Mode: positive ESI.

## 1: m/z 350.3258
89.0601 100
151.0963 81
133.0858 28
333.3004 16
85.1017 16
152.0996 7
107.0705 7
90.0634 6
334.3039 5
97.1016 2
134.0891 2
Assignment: [M+NH4]+ of C19H40O4; a weak lead is 2-[2-(2-tridecoxyethoxy)ethoxy]ethanol, CCCCCCCCCCCCCOCCOCCOCCO or something close to it. RT = 5.7 min.
Annotated peaks: 333.3004: C19H41O4+ loss of NH3 | 151.0963: C6H15O4+ loss of C13H29N | 107.0705: C4H11O3+ | 85.1017: C6H13+
Possible structures for C19H40O4 [M+NH4]+ (probability): 56% 2-[2-(2-tridecoxyethoxy)ethoxy]ethanol, CCCCCCCCCCCCCOCCOCCOCCO | 44% other

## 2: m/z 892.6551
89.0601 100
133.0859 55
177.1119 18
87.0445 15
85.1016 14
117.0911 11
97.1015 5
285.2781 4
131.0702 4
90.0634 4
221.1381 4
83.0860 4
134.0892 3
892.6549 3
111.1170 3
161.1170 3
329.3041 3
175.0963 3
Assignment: [M+NH4]+ of C44H90O16; a weak lead is CCCCCCCCCCCCCCOCCOCCOCCOCCOCCOCCOCCOCCOCCOCCOCCOCCOCCOCCOCCO or something close to it. RT = 5.7 min.
Annotated peaks: 892.6549: C44H94NO16+ (precursor) | 285.2781: C18H37O2+ | 131.0702: C6H11O3+ | 117.0911: C6H13O2+ | 97.1015: C7H13+ | 89.0601: C4H9O2+ | 87.0445: C4H7O2+ | 85.1016: C6H13+
Possible structures for C44H90O16 [M+NH4]+ (probability): 33% CCCCCCCCCCCCCCOCCOCCOCCOCCOCCOCCOCCOCCOCCOCCOCCOCCOCCOCCOCCO | 67% other

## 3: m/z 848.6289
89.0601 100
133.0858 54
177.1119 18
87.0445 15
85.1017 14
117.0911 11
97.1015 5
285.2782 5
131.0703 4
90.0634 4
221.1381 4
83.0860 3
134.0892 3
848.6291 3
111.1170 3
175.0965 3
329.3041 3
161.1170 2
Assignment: C42H90NO15+; most likely C42H86O15 as [M+NH4]+. No structure assigned. RT = 5.7 min.
Annotated peaks: 848.6291: C42H90NO15+ (precursor) | 285.2782: C18H37O2+ | 131.0703: C6H11O3+ | 117.0911: C6H13O2+ | 97.1015: C7H13+ | 89.0601: C4H9O2+ | 87.0445: C4H7O2+ | 85.1017: C6H13+
Possible structures for C42H86O15 [M+NH4]+ (probability): 47% CCCCCCCCCCCCCCOCCOCCOCCOCCOCCOCCOCCOCCOCCOCCOCCOCCOCCOCCO | 53% other

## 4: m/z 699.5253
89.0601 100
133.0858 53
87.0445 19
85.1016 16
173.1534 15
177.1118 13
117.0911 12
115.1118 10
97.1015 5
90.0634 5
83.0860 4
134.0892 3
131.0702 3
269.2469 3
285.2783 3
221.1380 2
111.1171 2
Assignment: Ion formula probably C36H75O12+. RT = 5.7 min.
Annotated peaks: 173.1534: C10H21O2+ | 117.0911: C6H13O2+ | 115.1118: C7H15O+ | 97.1015: C7H13+ | 89.0601: C4H9O2+ | 87.0445: C4H7O2+ | 85.1016: C6H13+

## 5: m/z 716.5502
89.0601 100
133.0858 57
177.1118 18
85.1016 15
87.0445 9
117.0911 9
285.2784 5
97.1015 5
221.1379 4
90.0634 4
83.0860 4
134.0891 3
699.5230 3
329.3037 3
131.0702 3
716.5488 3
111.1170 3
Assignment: [M+NH4]+ of C36H74O12; a weak lead is CCCCCCCCCCCCCCOCCOCCOCCOCCOCCOCCOCCOCCOCCOCCOCCO or something close to it. RT = 5.8 min.
Annotated peaks: 716.5488: C36H78NO12+ (precursor) | 285.2784: C18H37O2+ | 221.1379: C10H21O5+ | 117.0911: C6H13O2+ | 97.1015: C7H13+ | 89.0601: C4H9O2+ | 87.0445: C4H7O2+ | 85.1016: C6H13+
Possible structures for C36H74O12 [M+NH4]+ (probability): 69% CCCCCCCCCCCCCCOCCOCCOCCOCCOCCOCCOCCOCCOCCOCCOCCO | 31% other

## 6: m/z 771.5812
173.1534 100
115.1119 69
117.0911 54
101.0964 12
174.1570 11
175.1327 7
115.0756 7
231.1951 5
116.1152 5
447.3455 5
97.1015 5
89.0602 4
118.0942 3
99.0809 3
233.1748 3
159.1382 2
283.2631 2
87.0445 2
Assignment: C40H83O13+; most likely C40H82O13 as [M+H]+. No structure assigned. RT = 5.8 min.
Annotated peaks: 231.1951: C13H27O3+ | 175.1327: C9H19O3+ | 173.1534: C10H21O2+ | 117.0911: C6H13O2+ | 115.1119: C7H15O+ | 115.0756: C6H11O2+ | 101.0964: C6H13O+ | 97.1015: C7H13+ | 89.0602: C4H9O2+
Possible structures for C40H82O13 [M+H]+ (probability): 16% CCCCOC(C)COC(C)COC(C)COC(C)COC(C)COC(C)COC(C)COC(C)COC(C)COC(C)COC(C)COC(C)CO | 15% CCCCOCC(C)OCC(C)OCC(C)OCC(C)OCC(C)OCC(C)OCC(C)OCC(C)OCC(C)OCC(C)OCC(C)OCC(C)O | 4% CCCCOCCCOCCCOCCCOCCCOCCCOCCCOCCCOCCCOCCCOCCCOCCCOCCCO | 65% other

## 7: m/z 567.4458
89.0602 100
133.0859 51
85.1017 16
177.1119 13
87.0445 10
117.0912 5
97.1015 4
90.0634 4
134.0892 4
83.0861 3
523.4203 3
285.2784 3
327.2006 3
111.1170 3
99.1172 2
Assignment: [M+H]+ of C30H62O9; a weak lead is CCCCCCCCCCCCCCOCCOCCOCCOCCOCCOCCOCCOCCO or something close to it. RT = 5.8 min.
Annotated peaks: 117.0912: C6H13O2+ | 97.1015: C7H13+ | 89.0602: C4H9O2+ | 87.0445: C4H7O2+ | 85.1017: C6H13+
Possible structures for C30H62O9 [M+H]+ (probability): 50% CCCCCCCCCCCCCCOCCOCCOCCOCCOCCOCCOCCOCCO | 50% other

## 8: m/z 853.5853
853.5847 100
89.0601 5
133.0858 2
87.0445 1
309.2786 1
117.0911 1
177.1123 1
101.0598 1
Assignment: Ion formula probably C42H86NaO15+. Another ion of the same compound would help confirm this. RT = 5.7 min.
Annotated peaks: 853.5847: C42H86NaO15+ (precursor) | 309.2786: C20H37O2+ | 117.0911: C6H13O2+ | 101.0598: C5H9O2+ | 89.0601: C4H9O2+ | 87.0445: C4H7O2+

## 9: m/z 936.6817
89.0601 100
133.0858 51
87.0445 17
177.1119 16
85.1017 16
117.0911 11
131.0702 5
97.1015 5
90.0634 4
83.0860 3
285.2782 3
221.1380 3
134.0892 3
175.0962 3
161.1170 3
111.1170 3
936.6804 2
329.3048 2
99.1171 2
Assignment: [M+NH4]+ of C46H94O17; a weak lead is CCCCCCCCCCCCCCOCCOCCOCCOCCOCCOCCOCCOCCOCCOCCOCCOCCOCCOCCOCCOCCO or something close to it. Class: Organooxygen compounds. RT = 5.7 min.
Annotated peaks: 936.6804: C46H98NO17+ (precursor) | 131.0702: C6H11O3+ | 117.0911: C6H13O2+ | 97.1015: C7H13+ | 89.0601: C4H9O2+ | 87.0445: C4H7O2+ | 85.1017: C6H13+
Possible structures for C46H94O17 [M+NH4]+ (probability): 41% CCCCCCCCCCCCCCOCCOCCOCCOCCOCCOCCOCCOCCOCCOCCOCCOCCOCCOCCOCCOCCO | 59% other

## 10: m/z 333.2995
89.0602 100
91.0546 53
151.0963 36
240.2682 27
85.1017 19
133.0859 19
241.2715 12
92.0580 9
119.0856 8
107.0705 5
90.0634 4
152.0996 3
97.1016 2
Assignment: [M+H]+ of C19H40O4; a weak lead is 2-[2-(2-tridecoxyethoxy)ethoxy]ethanol, CCCCCCCCCCCCCOCCOCCOCCO or something close to it. Class: Organooxygen compounds. RT = 5.7 min.
Annotated peaks: 151.0963: C6H15O4+ loss of C13H26 | 119.0856: C9H11+ | 107.0705: C4H11O3+ | 91.0546: C7H7+ | 85.1017: C6H13+
Possible structures for C19H40O4 [M+H]+ (probability): 62% 2-[2-(2-tridecoxyethoxy)ethoxy]ethanol, CCCCCCCCCCCCCOCCOCCOCCO | 4% 2-[2-[2-(11-methyldodecoxy)ethoxy]ethoxy]ethanol, CC(C)CCCCCCCCCCOCCOCCOCCO | 34% other

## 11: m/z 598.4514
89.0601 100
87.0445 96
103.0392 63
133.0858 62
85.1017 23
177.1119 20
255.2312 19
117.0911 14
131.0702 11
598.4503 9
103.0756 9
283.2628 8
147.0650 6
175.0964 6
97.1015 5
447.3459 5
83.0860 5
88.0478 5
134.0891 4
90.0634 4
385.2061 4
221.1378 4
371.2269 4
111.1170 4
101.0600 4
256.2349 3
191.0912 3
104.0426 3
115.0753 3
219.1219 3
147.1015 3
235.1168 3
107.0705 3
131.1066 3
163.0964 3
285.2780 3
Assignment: [M+NH4]+ of C30H60O10; a weak lead is CCCCCCCCCCCCCCOCCOCCOCCOCCOCCOCCOCCOCC(=O)O or something close to it. RT = 5.7 min.
Annotated peaks: 598.4503: C30H64NO10+ (precursor) | 385.2061: C16H33O10+ | 283.2628: C18H35O2+ | 255.2312: C16H31O2+ | 221.1378: C10H21O5+ | 175.0964: C8H15O4+ | 147.0650: C6H11O4+ | 131.0702: C6H11O3+ | 117.0911: C6H13O2+ | 103.0756: C5H11O2+ | 103.0392: C4H7O3+ | 97.1015: C7H13+ | 89.0601: C4H9O2+ | 87.0445: C4H7O2+ | 85.1017: C6H13+ | 83.0860: C6H11+
Possible structures for C30H60O10 [M+NH4]+ (probability): 62% CCCCCCCCCCCCCCOCCOCCOCCOCCOCCOCCOCCOCC(=O)O | 38% other

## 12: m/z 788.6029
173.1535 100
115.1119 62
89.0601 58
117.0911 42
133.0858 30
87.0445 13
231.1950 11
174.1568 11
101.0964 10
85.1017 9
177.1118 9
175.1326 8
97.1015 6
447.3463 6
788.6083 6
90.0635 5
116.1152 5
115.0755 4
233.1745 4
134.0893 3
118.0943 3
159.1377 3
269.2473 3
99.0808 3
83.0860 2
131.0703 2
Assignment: Low-mass fragments fit 117.0911 C6H13O2+, 115.1119 C7H15O+, 101.0964 C6H13O+, 97.1015 C7H13+, 89.0601 C4H9O2+, 87.0445 C4H7O2+, 85.1017 C6H13+. Possible markers: 89.0601 (polyethylene glycol unit). No confident formula. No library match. RT = 5.7 min

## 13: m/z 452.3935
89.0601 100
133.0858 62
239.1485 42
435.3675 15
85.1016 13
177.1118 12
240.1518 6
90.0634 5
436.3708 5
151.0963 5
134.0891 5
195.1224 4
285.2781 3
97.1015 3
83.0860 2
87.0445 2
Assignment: Likely CCCCCCCCCCCCCCOCCOCCOCCOCCOCCO or a close isomer (C24H50O6, [M+NH4]+). RT = 5.8 min.
Annotated peaks: 435.3675: C24H51O6+ loss of NH3 | 239.1485: C10H23O6+ | 195.1224: C8H19O5+ | 151.0963: C6H15O4+ | 85.1016: C6H13+
Possible structures for C24H50O6 [M+NH4]+ (probability): 73% CCCCCCCCCCCCCCOCCOCCOCCOCCOCCO | 27% other

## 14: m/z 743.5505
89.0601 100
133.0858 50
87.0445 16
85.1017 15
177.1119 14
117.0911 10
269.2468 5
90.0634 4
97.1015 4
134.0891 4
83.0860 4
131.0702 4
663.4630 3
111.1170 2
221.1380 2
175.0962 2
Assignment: [M+H]+ of C38H78O13; a weak lead is CCCCCCCCCCCCCCOCCOCCOCCOCCOCCOCCOCCOCCOCCOCCOCCOCCO or something close to it. Class: Organooxygen compounds. RT = 5.7 min.
Annotated peaks: 269.2468: C17H33O2+ | 117.0911: C6H13O2+ | 97.1015: C7H13+ | 89.0601: C4H9O2+ | 87.0445: C4H7O2+ | 85.1017: C6H13+
Possible structures for C38H78O13 [M+H]+ (probability): 41% CCCCCCCCCCCCCCOCCOCCOCCOCCOCCOCCOCCOCCOCCOCCOCCOCCO | 59% other

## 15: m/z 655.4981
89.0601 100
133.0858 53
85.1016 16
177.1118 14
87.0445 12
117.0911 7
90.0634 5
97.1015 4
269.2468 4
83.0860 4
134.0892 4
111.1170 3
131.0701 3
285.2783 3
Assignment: [M+H]+ of C34H70O11; a weak lead is CCCCCCCCCCCCCCOCCOCCOCCOCCOCCOCCOCCOCCOCCOCCO or something close to it. RT = 5.7 min.
Annotated peaks: 269.2468: C17H33O2+ | 117.0911: C6H13O2+ | 97.1015: C7H13+ | 89.0601: C4H9O2+ | 87.0445: C4H7O2+ | 85.1016: C6H13+
Possible structures for C34H70O11 [M+H]+ (probability): 52% CCCCCCCCCCCCCCOCCOCCOCCOCCOCCOCCOCCOCCOCCOCCO | 48% other

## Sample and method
Source given for the study: environmental samples
Acquired on: Q Exactive
Setting: roommates apartment
Extract: 50% ethanol swab
Material: surface swab
Title: MS Human Habitat Group 4
Keywords: Room, floor, furniture, environment
MassIVE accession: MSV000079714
